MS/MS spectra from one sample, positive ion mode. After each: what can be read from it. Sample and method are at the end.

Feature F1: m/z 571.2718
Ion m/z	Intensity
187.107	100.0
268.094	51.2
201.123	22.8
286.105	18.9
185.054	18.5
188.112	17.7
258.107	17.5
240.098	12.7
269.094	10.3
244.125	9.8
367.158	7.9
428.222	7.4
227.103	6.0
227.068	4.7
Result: Ion C24H39N6O10+, likely [M+H]+ of C24H38N6O10; structure open. Retention 1.9 min.
Peak assignments: 268.094: C11H14N3O5+; 244.125: C5H18N5O6+; 240.098: C10H14N3O4+; 201.123: C9H17N2O3+; 187.107: C8H15N2O3+

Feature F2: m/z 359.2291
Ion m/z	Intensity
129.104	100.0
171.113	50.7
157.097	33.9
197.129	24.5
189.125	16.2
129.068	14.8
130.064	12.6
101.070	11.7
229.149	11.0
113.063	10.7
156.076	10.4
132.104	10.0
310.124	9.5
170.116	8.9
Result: Low-mass fragments fit 101.070 C4H9N2O+. Retention 1.9 min.

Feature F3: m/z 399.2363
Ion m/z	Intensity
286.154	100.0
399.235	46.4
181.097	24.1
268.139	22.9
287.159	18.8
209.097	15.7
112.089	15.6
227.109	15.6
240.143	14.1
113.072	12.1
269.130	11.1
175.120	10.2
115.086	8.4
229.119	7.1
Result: Low-mass fragments fit 115.086 C5H11N2O+, 113.072 C5H9N2O+. Retention 1.9 min.

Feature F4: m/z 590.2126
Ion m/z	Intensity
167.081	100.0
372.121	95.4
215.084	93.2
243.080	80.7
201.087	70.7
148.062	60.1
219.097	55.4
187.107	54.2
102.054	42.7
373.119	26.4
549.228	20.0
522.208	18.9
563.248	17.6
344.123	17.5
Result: Ion C23H36N5O11S+, likely [M+H]+ of C23H35N5O11S; structure open. This scan alone may not settle the call. Retention 1.9 min.
Chance of each structure for C23H35N5O11S [M+H]+: CSCCC(NC(=O)C1CCC(=O)N1)C(=O)NC(CCC(=O)O)C(=O)NC(C)C(=O)NC(CCC(=O)O)C(=O)O (in silico) 17%; none of these 83%
Peak assignments: 522.208: C21H36N3O10S+; 219.097: C8H15N2O5+; 201.087: C8H13N2O4+; 187.107: C8H15N2O3+; 167.081: C8H11N2O2+; 148.062: C6H6N5+

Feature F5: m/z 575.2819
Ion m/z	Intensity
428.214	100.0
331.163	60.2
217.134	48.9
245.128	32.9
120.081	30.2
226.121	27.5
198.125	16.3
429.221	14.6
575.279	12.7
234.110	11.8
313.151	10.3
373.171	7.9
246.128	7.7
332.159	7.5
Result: Likely NC(=O)CCC(NC(=O)C1CCCN1C(=O)C1CCCN1C(=O)C(N)Cc1ccccc1)C(=O)NC(CO)C(=O)O or a close isomer (C27H38N6O8, [M+H]+). Likely class: Polypeptides. Retention 2.1 min.
Chance of each structure for C27H38N6O8 [M+H]+: NC(=O)CCC(NC(=O)C1CCCN1C(=O)C1CCCN1C(=O)C(N)Cc1ccccc1)C(=O)NC(CO)C(=O)O 73%; none of these 27%
Peak assignments: 575.279: C27H39N6O8+ (precursor); 428.214: C18H30N5O7+; 373.171: C15H25N4O7+; 331.163: C13H23N4O6+; 313.151: C13H21N4O5+; 246.128: C18H16N+; 245.128: C14H17N2O2+; 217.134: C13H17N2O+; 198.125: C9H16N3O2+; 120.081: C8H10N+

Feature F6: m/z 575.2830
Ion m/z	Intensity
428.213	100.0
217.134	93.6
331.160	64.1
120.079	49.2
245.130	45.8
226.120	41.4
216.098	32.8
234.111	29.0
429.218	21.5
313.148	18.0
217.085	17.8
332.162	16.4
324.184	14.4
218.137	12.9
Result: Likely NC(=O)CCC(NC(=O)C1CCCN1C(=O)C1CCCN1C(=O)C(N)Cc1ccccc1)C(=O)NC(CO)C(=O)O or a close isomer (C27H38N6O8, [M+H]+). Likely class: Polypeptides. Retention 2.1 min.
Chance of each structure for C27H38N6O8 [M+H]+: NC(=O)CCC(NC(=O)C1CCCN1C(=O)C1CCCN1C(=O)C(N)Cc1ccccc1)C(=O)NC(CO)C(=O)O 74%; none of these 26%
Peak assignments: 428.213: C18H30N5O7+; 324.184: C18H22N5O+; 245.130: C14H17N2O2+; 217.134: C13H17N2O+; 216.098: C8H14N3O4+

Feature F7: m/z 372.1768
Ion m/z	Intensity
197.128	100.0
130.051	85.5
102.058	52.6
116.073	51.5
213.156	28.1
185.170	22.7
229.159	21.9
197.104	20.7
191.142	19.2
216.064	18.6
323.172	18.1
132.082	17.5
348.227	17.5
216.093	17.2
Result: Ion C16H26N3O7+, likely [M+H]+ of C16H25N3O7; structure open. This scan alone may not settle the call. Retention 2.2 min.
Chance of each structure for C16H25N3O7 [M+H]+: CC(C)CC(NC(=O)C1CCC(=O)N1)C(=O)NC(CCC(=O)O)C(=O)O (in silico) 10%; CCC(C)C(NC(=O)C1CCC(=O)N1)C(=O)NC(CCC(=O)O)C(=O)O (in silico) 3%; none of these 87%
Peak assignments: 197.128: C10H17N2O2+; 132.082: C9H10N+; 130.051: C5H8NO3+

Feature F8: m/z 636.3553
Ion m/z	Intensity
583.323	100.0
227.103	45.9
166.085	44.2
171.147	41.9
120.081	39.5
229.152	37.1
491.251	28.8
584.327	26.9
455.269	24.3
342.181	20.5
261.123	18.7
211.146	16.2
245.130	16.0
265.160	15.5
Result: Low-mass fragments fit 120.081 C8H10N+. Retention 4.1 min.

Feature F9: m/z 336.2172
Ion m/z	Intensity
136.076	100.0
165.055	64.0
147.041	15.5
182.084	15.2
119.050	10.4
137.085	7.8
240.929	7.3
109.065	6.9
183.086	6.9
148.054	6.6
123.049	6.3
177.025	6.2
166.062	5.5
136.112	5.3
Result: [M+H]+ of C19H29NO4, probably C10:0 N-Acyl Tyrosine, CCCCCCCCCC(=O)NC(Cc1ccc(O)cc1)C(=O)O. Likely class: Carboxylic acids and derivatives. Retention 5.2 min.
Chance of each structure for C19H29NO4 [M+H]+: C10:0 N-Acyl Tyrosine, CCCCCCCCCC(=O)NC(Cc1ccc(O)cc1)C(=O)O 72%; none of these 28%
Peak assignments: 165.055: C9H9O3+ from *C(Cc1ccc(O)cc1)C(=O)O; 136.112: C9H14N+; 136.076: C8H10NO+ tyrosine immonium; 119.050: C8H7O+; 109.065: C7H9O+ from *Cc1ccc(O)cc1

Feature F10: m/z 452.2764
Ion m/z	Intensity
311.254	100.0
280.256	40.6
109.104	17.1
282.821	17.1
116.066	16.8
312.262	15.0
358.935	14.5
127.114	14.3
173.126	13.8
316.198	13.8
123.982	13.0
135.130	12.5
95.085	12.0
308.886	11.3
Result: The ion is C21H43NO7P+. Retention 5.6 min.

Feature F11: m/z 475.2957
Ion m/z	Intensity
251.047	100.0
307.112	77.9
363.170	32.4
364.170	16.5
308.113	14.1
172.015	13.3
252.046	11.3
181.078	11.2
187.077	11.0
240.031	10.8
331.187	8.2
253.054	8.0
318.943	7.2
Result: Ion C28H44O4P+, likely [M+H]+ of C28H43O4P; structure open. Likely class: Organic phosphoric acids and derivatives. Retention 7.2 min.
Chance of each structure for C28H43O4P [M+H]+: bis(2,4-ditert-butylphenyl) hydrogen phosphate, CC(C)(C)c1ccc(OP(=O)(O)Oc2ccc(C(C)(C)C)cc2C(C)(C)C)c(C(C)(C)C)c1 30%; bis(2,6-ditert-butylphenyl) hydrogen phosphate, CC(C)(C)c1cccc(C(C)(C)C)c1OP(=O)(O)Oc1c(C(C)(C)C)cccc1C(C)(C)C 7%; CC(C)(C)CC(C)(C)c1ccc(OP(=O)(O)Oc2ccc(C(C)(C)CC(C)(C)C)cc2)cc1 4%; bis(3,5-ditert-butylphenyl) hydrogen phosphate, CC(C)(C)c1cc(OP(=O)(O)Oc2cc(C(C)(C)C)cc(C(C)(C)C)c2)cc(C(C)(C)C)c1 3%; none of these 56%
Peak assignments: 363.170: C20H28O4P+; 307.112: C16H20O4P+; 251.047: C12H12O4P+

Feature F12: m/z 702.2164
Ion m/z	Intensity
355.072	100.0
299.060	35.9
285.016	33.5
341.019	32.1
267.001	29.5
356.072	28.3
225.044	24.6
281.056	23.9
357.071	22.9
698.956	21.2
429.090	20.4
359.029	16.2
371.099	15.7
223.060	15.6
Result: Reads as siloxane background ion. This scan alone may not settle the call. Retention 8.7 min.

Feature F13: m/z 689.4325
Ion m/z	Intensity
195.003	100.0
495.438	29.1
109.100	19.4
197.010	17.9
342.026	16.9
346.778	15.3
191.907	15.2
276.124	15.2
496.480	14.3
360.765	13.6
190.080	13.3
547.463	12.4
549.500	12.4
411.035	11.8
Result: Ion C34H67NaO10P+, likely [M+Na]+ of C34H67O10P; structure open. This scan alone may not settle the call. Retention 8.8 min.
Peak assignments: 195.003: C3H9NaO6P+

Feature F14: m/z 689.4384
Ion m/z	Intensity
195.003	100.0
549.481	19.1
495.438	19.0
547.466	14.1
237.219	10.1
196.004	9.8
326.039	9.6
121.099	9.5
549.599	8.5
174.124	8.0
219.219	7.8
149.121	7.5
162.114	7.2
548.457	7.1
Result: Tentative composition C34H67NaO10P+. Likely class: Glycerophospholipids. Retention 8.8 min.
Peak assignments: 237.219: C14H30NaO+; 195.003: C3H9NaO6P+

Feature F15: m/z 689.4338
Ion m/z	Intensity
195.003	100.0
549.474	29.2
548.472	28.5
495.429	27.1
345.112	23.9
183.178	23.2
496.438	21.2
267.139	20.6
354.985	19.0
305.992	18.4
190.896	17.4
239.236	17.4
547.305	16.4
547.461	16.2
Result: Ion C34H67NaO10P+, likely [M+Na]+ of C34H67O10P; structure open. Likely class: Glycerophospholipids. This scan alone may not settle the call. Retention 8.9 min.
Peak assignments: 547.305: C25H49NaO9P+; 267.139: C18H19O2+; 239.236: C16H31O+; 195.003: C3H9NaO6P+

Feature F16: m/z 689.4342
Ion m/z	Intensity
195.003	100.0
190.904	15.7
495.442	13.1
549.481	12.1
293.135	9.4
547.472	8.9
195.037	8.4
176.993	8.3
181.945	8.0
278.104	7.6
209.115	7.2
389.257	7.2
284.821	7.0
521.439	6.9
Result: Ion C34H67NaO10P+, likely [M+Na]+ of C34H67O10P; structure open. Likely class: Glycerophospholipids. Retention 8.9 min.
Peak assignments: 547.472: C33H64NaO4+; 521.439: C29H61O7+; 389.257: C20H37O7+; 209.115: C10H18NaO3+; 195.003: C3H9NaO6P+; 176.993: C3H7NaO5P+

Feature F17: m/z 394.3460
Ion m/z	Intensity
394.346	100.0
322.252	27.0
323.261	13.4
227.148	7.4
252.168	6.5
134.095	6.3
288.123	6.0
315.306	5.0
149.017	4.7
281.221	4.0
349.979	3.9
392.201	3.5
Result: [M+H]+ of C28H43N, probably DODPA, CC(C)(C)CC(C)(C)c1ccc(Nc2ccc(C(C)(C)CC(C)(C)C)cc2)cc1. Likely class: Benzene and substituted derivatives. Retention 9.1 min.
Chance of each structure for C28H43N [M+H]+: DODPA, CC(C)(C)CC(C)(C)c1ccc(Nc2ccc(C(C)(C)CC(C)(C)C)cc2)cc1 76%; none of these 24%
Peak assignments: 394.346: C28H44N+ (precursor); 322.252: C23H32N+ from *C(C)(C)c1ccc(Nc2ccc(C(C)(C)CC(C)(C)C)cc2)cc1; 315.306: C23H39+; 134.095: C9H12N+

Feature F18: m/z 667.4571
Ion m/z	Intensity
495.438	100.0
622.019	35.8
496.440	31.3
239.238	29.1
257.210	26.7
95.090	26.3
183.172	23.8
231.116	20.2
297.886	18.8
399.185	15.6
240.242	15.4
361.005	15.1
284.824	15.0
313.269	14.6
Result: Tentative composition C34H68O10P+. Retention 9.2 min.

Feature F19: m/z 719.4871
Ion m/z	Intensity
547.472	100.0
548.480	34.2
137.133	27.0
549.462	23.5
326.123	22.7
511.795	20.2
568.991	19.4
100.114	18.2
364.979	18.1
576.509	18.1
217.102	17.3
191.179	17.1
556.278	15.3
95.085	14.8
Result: Tentative composition C38H72O10P+. Retention 9.3 min.
Peak assignments: 549.462: C31H66O5P+; 547.472: C35H63O4+; 217.102: C17H13+; 191.179: C14H23+; 137.133: C10H17+; 95.085: C7H11+

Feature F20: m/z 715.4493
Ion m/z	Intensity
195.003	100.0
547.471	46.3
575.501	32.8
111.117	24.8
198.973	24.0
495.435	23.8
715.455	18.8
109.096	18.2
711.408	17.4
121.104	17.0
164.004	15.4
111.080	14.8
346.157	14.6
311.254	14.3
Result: Tentative composition C36H69NaO10P+. Retention 9.3 min.
Peak assignments: 715.455: C36H69NaO10P+ (precursor); 575.501: C35H68NaO4+; 311.254: C17H36NaO3+; 195.003: C3H9NaO6P+; 111.117: C8H15+; 111.080: C7H11O+

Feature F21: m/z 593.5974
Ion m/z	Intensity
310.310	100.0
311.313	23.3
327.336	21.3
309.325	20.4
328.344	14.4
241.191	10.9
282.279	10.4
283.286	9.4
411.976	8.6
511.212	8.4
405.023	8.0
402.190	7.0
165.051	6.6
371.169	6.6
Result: Likely CCCCCCCCCCCCCCCCCC(=O)NCCNC(=O)CCCCCCCCCCCCCCCCC or a close isomer (C38H76N2O2, [M+H]+). Likely class: Fatty Acyls. Retention 9.4 min.
Chance of each structure for C38H76N2O2 [M+H]+: CCCCCCCCCCCCCCCCCC(=O)NCCNC(=O)CCCCCCCCCCCCCCCCC 71%; none of these 29%
Peak assignments: 327.336: C20H43N2O+; 310.310: C20H40NO+; 309.325: C20H41N2+; 282.279: C18H36NO+; 241.191: C13H25N2O2+

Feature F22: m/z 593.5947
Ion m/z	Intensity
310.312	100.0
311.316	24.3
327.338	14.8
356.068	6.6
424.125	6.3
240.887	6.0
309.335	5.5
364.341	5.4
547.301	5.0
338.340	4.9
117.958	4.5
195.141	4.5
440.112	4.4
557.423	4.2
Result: Tentative composition C38H77N2O2+. Retention 9.4 min.
Chance of each structure for C38H76N2O2 [M+H]+: CCCCCCCCCCCCCCCCCC(=O)NCCNC(=O)CCCCCCCCCCCCCCCCC 44%; none of these 56%
Peak assignments: 338.340: C22H44NO+; 327.338: C20H43N2O+; 310.312: C20H40NO+

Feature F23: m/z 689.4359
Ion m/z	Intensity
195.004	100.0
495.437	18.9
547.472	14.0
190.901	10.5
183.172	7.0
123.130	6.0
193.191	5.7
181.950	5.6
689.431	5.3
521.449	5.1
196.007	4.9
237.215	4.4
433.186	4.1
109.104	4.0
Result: Ion C34H67NaO10P+, likely [M+Na]+ of C34H67O10P; structure open. Likely class: Glycerophospholipids. Retention 9.5 min.
Peak assignments: 689.431: C34H67NaO10P+ (precursor); 547.472: C33H64NaO4+

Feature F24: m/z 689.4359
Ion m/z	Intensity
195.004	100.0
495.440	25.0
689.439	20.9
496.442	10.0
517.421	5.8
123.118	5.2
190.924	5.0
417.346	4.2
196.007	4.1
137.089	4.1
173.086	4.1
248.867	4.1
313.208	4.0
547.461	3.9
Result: Ion C34H67NaO10P+, likely [M+Na]+ of C34H67O10P; structure open. Likely class: Glycerophospholipids. Retention 9.5 min.
Peak assignments: 689.439: C34H67NaO10P+ (precursor); 195.004: C3H9NaO6P+; 123.118: C9H15+

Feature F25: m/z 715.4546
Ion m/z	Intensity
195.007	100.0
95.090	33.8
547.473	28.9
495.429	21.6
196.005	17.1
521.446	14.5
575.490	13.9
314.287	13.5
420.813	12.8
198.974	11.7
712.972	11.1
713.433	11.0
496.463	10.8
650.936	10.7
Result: Tentative composition C36H69NaO10P+. Retention 9.6 min.

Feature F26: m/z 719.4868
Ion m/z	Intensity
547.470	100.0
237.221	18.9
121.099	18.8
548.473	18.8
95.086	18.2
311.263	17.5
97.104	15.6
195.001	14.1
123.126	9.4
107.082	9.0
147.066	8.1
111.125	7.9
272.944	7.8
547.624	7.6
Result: Ion C38H72O10P+, likely [M+H]+ of C38H71O10P; structure open. Likely class: Glycerophospholipids. Retention 9.8 min.
Peak assignments: 547.470: C35H63O4+; 237.221: C16H29O+; 147.066: C6H11O4+; 95.086: C7H11+

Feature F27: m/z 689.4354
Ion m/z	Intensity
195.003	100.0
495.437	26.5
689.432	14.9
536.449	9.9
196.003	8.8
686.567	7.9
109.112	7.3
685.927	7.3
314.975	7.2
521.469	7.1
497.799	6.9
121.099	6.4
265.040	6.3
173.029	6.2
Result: Tentative composition C34H67NaO10P+. Retention 10.0 min.
Peak assignments: 689.432: C34H67NaO10P+ (precursor); 521.469: C30H66O4P+; 195.003: C3H9NaO6P+

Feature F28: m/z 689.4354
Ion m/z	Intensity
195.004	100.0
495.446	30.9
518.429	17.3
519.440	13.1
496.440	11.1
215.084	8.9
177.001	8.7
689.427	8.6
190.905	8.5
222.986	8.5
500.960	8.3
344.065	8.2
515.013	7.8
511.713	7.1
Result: Tentative composition C34H67NaO10P+. Likely class: Glycerophospholipids. Retention 10.0 min.
Peak assignments: 177.001: C3H6NaO7+

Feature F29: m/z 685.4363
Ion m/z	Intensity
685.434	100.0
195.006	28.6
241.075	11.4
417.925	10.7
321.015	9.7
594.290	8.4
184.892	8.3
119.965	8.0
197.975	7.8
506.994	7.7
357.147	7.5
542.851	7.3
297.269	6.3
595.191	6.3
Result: The ion is C42H63NaO4P+. This ion alone may not settle the call. Retention 10.3 min.

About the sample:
Species: Vibrio coralliilyticus
Instrument: maXis
Material: bacterial culture
Method: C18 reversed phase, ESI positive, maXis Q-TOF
Treatment: monoculture
Setting: 20 °C
Data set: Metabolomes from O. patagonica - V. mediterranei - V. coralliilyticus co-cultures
Keywords: Coral, vibrio, Coral bleaching
